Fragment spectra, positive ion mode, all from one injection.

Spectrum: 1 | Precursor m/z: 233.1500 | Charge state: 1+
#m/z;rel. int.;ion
233.150;397;C10H21N2O4+ precursor
215.140;115;C10H19N2O3+ loss of H2O
187.144;321;C9H19N2O2+ loss of CH2O2
181.856;12;
169.134;21;
153.920;16;
137.035;12;
132.102;334;C6H14NO2+
131.955;13;
107.866;15;
104.961;15;
100.009;12;
86.097;633;C5H12N+
83.011;13;
76.093;13;
76.027;13;
74.061;1000;C3H8NO+
72.959;12;
72.954;13;
72.911;14;
70.944;12;
69.071;30;
65.090;13;
58.931;12;
58.928;16;
58.066;18;
57.034;28;
56.050;134;C3H6N+
END
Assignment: C10H21N2O4+; most likely C10H20N2O4 as [M+H]+. No structure assigned. Class: Carboxylic acids and derivatives. Confidence 0.98. Retention 5.6 min.
Ranked candidates for C10H20N2O4 [M+H]+: 0.30 Threonylleucine, CC(C)CC(NC(=O)C(N)C(C)O)C(=O)O; 0.10 Thr-Ile, CCC(C)C(NC(=O)C(N)C(C)O)C(=O)O; 0.60 other

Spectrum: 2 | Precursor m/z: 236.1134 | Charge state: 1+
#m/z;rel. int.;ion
236.112;25;C9H18NO6+ precursor
204.087;558;C8H14NO5+ loss of CH4O
186.076;622;C8H12NO4+ loss of CH6O2
168.066;161;C8H10NO3+ loss of CH8O3
168.052;23;
161.917;18;
144.066;519;C6H10NO3+ loss of C3H8O3
138.055;368;C7H8NO2+ loss of C2H10O4
132.067;25;
127.039;28;
126.055;1000;C6H8NO2+
121.065;40;C8H9O+
108.974;21;
98.061;120;C5H8NO+
97.029;71;C5H5O2+
96.045;209;C5H6NO+
94.105;22;
94.032;18;
89.862;19;
87.100;177;
86.097;356;C5H12N+
84.045;343;C4H6NO+
82.066;20;
81.974;45;
81.969;19;
80.050;33;
77.937;25;
69.035;30;
68.051;36;
60.045;163;C2H6NO+
58.934;17;
56.051;31;
END
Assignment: [M+H]+ of C9H17NO6; probably Methyl 2-acetamido-2-deoxy-glucopyranoside, COC1OC(CO)C(O)C(O)C1NC(C)=O or a near isomer. Class: Organooxygen compounds. Confidence 0.82. Retention 5.9 min.
Ranked candidates for C9H17NO6 [M+H]+: 0.25 Methyl 2-acetamido-2-deoxy-glucopyranoside, COC1OC(CO)C(O)C(O)C1NC(C)=O; 0.04 COC1OC(CO)C(O)C(NC(C)=O)C1O; 0.03 COC1OC(C(O)CO)C(O)C1NC(C)=O; 0.68 other

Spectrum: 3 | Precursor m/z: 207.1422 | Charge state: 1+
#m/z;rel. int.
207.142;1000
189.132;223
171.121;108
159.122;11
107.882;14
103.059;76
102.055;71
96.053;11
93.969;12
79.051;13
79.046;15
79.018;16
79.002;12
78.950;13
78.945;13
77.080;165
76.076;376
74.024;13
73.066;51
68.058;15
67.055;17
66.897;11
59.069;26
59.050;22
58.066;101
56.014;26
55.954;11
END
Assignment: Precursor loses H2O to 189.132, 2 H2O to 171.121. By mass alone: 73.066 C4H9O+, 59.050 C3H7O+. Retention 4.4 min.

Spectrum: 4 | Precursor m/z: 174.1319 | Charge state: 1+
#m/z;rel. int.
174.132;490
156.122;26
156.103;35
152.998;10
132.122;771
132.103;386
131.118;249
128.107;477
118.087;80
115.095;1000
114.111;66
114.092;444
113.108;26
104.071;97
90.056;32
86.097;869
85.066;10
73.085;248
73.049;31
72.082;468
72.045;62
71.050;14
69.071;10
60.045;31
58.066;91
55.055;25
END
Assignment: Composition C8H17N2O2+; not identified further. Class: Carboxylic acids and derivatives. The selected precursor is its M+1 isotope peak. Confidence 0.98. The spectrum may be mixed. Retention 3.7 min.

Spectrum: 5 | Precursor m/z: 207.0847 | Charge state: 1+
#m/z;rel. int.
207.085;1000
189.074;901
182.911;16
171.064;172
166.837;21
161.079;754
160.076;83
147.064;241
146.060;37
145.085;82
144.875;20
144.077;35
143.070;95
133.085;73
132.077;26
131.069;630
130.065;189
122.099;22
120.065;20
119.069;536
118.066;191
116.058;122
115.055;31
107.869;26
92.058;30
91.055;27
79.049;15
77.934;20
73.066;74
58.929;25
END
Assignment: Composition C11H12NO3+; not identified further. The selected precursor is its M+1 isotope peak. Retention 5.6 min.

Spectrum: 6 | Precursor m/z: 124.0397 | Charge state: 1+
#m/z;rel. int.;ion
124.040;1000;C6H6NO2+ precursor
96.045;60;C5H6NO+ loss of CO
80.050;154;C5H6N+ loss of CO2
78.035;59;C5H4N+ loss of CH2O2
53.039;9;C4H5+ loss of C2HNO2
END
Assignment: Likely nicotinic acid, O=C(O)c1cccnc1 (C6H5NO2, [M+H]+). Class: Pyridines and derivatives. Confidence 0.88. Retention 5.2 min.
Ranked candidates for C6H5NO2 [M+H]+: 0.88 nicotinic acid, O=C(O)c1cccnc1; 0.12 other

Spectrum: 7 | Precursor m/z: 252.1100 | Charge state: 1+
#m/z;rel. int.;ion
252.110;104;C10H14N5O3+ precursor
137.046;25;
136.062;1000;C5H6N5+
126.055;30;
121.066;13;
119.035;49;C5H3N4+
117.055;56;C5H9O3+
107.864;11;
82.094;11;
END
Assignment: Tentatively Deoxyadenosine, Nc1ncnc2c1ncn2C1CC(O)C(CO)O1 (C10H13N5O3, [M+H]+). Confidence 0.55. The spectrum may be mixed. Retention 5.6 min.
Ranked candidates for C10H13N5O3 [M+H]+: 0.55 Deoxyadenosine, Nc1ncnc2c1ncn2C1CC(O)C(CO)O1; 0.05 5'-deoxyadenosine, CC1OC(n2cnc3c(N)ncnc32)C(O)C1O; 0.40 other

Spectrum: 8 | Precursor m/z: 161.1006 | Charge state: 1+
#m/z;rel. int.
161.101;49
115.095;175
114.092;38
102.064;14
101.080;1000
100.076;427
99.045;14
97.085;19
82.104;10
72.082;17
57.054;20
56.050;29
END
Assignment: Composition C7H14NO3+; not identified further. The selected precursor is its M+1 isotope peak. Retention 5.9 min.

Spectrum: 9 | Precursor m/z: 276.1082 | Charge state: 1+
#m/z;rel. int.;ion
276.108;178;C11H18NO7+ precursor
259.108;46;
186.076;336;C8H12NO4+ loss of C3H6O3
168.066;331;C8H10NO3+
159.092;22;
144.066;198;C6H10NO3+
138.055;1000;C7H8NO2+
126.055;155;C6H8NO2+
109.029;36;
98.061;67;C5H8NO+
97.029;32;
96.045;219;C5H6NO+
84.045;61;C4H6NO+
81.034;34;
80.050;21;
70.066;22;
69.034;48;C4H5O+
68.050;18;
56.050;17;
55.019;19;
53.040;17;
END
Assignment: [M+H-H2O]+ of C11H19NO8; probably N-Acetylmuramic Acid, CC(=O)NC1C(O)OC(CO)C(O)C1OC(C)C(=O)O or a near isomer. Class: Organooxygen compounds. Confidence 0.81. Retention 5.4 min.
Ranked candidates: 0.38 N-Acetylmuramic Acid, CC(=O)NC1C(O)OC(CO)C(O)C1OC(C)C(=O)O as [M+H-H2O]+; 0.13 CC(O)=NC1C2OCC(O2)C(O)C1OC(C)C(=O)O as [M+H]+; 0.49 other

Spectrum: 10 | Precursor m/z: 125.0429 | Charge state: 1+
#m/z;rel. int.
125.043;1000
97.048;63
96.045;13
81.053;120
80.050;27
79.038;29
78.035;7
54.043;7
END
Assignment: Composition C6H6NO2+; not identified further. The selected precursor is its M+1 isotope peak. Retention 5.2 min.

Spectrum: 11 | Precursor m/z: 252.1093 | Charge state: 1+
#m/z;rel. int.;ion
252.108;104;C10H14N5O3+ precursor
137.046;14;
136.062;1000;C5H6N5+
119.036;36;
117.055;50;C5H9O3+
END
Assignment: Tentatively Deoxyadenosine, Nc1ncnc2c1ncn2C1CC(O)C(CO)O1 (C10H13N5O3, [M+H]+). Confidence 0.56. Retention 5.2 min.
Ranked candidates for C10H13N5O3 [M+H]+: 0.56 Deoxyadenosine, Nc1ncnc2c1ncn2C1CC(O)C(CO)O1; 0.05 5'-deoxyadenosine, CC1OC(n2cnc3c(N)ncnc32)C(O)C1O; 0.39 other

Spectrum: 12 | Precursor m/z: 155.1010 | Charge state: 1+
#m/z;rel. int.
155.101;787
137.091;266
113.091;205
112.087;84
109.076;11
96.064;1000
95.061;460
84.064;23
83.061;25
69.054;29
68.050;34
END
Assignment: Composition C7H12N3O+; not identified further. The selected precursor is its M+1 isotope peak. Retention 4.7 min.

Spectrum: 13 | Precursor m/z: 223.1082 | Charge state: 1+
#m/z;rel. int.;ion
206.104;33;
206.082;1000;C11H12NO3+ loss of NH3
188.071;326;C11H10NO2+ loss of H2O + NH3
170.060;21;
166.068;25;
160.076;315;C10H10NO+ loss of CH5NO2
159.085;33;
159.053;21;
153.854;13;
146.060;54;C9H8NO+ loss of C2H7NO2
142.066;25;
137.125;16;
132.082;33;
131.905;16;
130.065;229;C9H8N+ loss of C2H7NO3
118.066;193;C8H8N+
117.058;30;
115.055;32;
107.870;16;
95.131;16;
95.122;15;
75.956;13;
75.951;27;
58.931;17;
END
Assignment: Tentatively Indolelactic acid, O=C(O)C(O)Cc1c[nH]c2ccccc12 (C11H11NO3, [M+NH4]+). Confidence 0.64. Retention 5.6 min.
Ranked candidates for C11H11NO3 [M+NH4]+: 0.64 Indolelactic acid, O=C(O)C(O)Cc1c[nH]c2ccccc12; 0.04 2-hydroxy-3-(1H-indol-6-yl)propanoic acid, O=C(O)C(O)Cc1ccc2cc[nH]c2c1; 0.03 2-hydroxy-3-(1H-indol-5-yl)propanoic acid, O=C(O)C(O)Cc1ccc2[nH]ccc2c1; 0.29 other

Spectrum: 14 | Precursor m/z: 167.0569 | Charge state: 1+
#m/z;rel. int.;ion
167.057;1000;C6H7N4O2+ precursor
153.102;11;
153.089;8;
150.056;7;
128.046;26;C4H6N3O2+ loss of C2HN
110.035;327;C4H4N3O+ loss of C2H3NO
94.895;7;
94.888;6;
83.025;11;
82.041;58;C3H4N3+ loss of C3H3NO2
79.095;6;
79.046;8;
79.001;6;
78.994;6;
78.972;6;
78.944;7;
78.929;6;
77.928;7;
55.030;64;C2H3N2+
END
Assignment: Tentatively 1-Methylxanthine, Cn1c(=O)[nH]c2nc[nH]c2c1=O (C6H6N4O2, [M+H]+). Class: Imidazopyrimidines. Confidence 0.67. Retention 5.8 min.
Ranked candidates for C6H6N4O2 [M+H]+: 0.67 1-Methylxanthine, Cn1c(=O)[nH]c2nc[nH]c2c1=O; 0.33 other

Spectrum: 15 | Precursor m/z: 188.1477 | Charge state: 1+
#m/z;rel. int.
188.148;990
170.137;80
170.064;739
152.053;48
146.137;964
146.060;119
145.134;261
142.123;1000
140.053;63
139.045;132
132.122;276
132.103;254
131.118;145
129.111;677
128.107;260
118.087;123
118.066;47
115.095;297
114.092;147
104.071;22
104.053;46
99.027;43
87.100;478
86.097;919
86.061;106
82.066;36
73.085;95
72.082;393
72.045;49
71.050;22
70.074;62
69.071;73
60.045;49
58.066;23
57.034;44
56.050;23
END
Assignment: Composition C9H19N2O2+; not identified further. The selected precursor is its M+1 isotope peak. Retention 3.6 min.

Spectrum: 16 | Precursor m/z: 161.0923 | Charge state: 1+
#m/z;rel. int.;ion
161.092;94;C6H13N2O3+ precursor
144.066;1000;C6H10NO3+ loss of NH3
119.090;109;
118.087;39;
116.071;75;C5H10NO2+ loss of CH3NO
115.095;174;
114.092;37;
105.075;45;
104.071;43;C4H10NO2+ loss of C2H3NO
101.072;40;
84.045;930;C4H6NO+ loss of C2H7NO2
73.085;262;
72.082;223;C4H10N+ loss of C2H3NO3
59.070;48;
58.066;58;C3H8N+
56.059;14;
56.050;64;C3H6N+
55.055;18;
END
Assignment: Tentatively Methyl 2,5-diamino-5-oxopentanoate, COC(=O)C(N)CCC(N)=O (C6H12N2O3, [M+H]+). Class: Carboxylic acids and derivatives. Confidence 0.60. Retention 4.7 min.
Ranked candidates for C6H12N2O3 [M+H]+: 0.60 Methyl 2,5-diamino-5-oxopentanoate, COC(=O)C(N)CCC(N)=O; 0.40 other

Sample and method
Sample origin: Homo sapiens
MS platform: Thermo Q Exactive HF hybrid Orbitrap
Run details: time: infancy; clinical group: not peanut allergic (tolerant); material: feces; allergic infant: Tolerant infant; chromatography: HILIC; SeQuant ZIC-pHILIC (150 x 2.1 mm,5um)
Title: Stool global metabolite levels in peanut allergy (Part 2)
